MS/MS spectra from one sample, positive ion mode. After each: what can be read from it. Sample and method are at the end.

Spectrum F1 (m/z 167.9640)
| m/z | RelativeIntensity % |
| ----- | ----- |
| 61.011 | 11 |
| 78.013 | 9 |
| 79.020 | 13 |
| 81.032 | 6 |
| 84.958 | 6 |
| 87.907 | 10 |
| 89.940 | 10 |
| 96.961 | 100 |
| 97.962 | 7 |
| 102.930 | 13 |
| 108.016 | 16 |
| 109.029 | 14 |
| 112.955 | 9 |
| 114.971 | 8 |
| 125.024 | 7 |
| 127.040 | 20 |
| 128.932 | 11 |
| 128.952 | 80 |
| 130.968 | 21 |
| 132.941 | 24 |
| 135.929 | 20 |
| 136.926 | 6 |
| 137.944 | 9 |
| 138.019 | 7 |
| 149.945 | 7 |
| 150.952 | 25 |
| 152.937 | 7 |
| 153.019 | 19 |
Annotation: Reads as inorganic or metal-containing ion. Retention time: 1.0 min.

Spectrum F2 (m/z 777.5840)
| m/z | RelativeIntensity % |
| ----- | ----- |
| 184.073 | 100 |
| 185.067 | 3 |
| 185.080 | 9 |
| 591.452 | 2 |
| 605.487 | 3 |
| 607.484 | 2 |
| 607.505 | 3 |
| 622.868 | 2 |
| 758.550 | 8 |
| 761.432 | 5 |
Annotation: Tentatively the lipid SM 40:6;O2 (C45H81N2O6P, [M+H]+). Retention time: 6.9 min.
Fragment ions: 184.073 C5H15NO4P+

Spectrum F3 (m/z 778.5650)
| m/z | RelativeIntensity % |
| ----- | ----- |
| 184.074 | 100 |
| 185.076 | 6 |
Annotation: C41H81NO10P+; most likely C41H80NO10P as [M+H]+. No structure assigned. Likely class: Glycerophospholipids. A better scan would help confirm this. Retention time: 7.9 min.
Fragment ions: 184.074 C5H15NO4P+

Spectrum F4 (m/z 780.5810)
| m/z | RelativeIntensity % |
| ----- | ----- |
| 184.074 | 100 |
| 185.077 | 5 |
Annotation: Tentative composition C43H84NNaO7P+. This ion alone may not settle the call. Retention time: 11.6 min.

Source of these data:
Organism: Camellia sinensis
Material: green tea
Dataset: Interlaboratory Comparison of Untargeted Mass Spectrometry Data Uncovers Underlying Causes for Variability
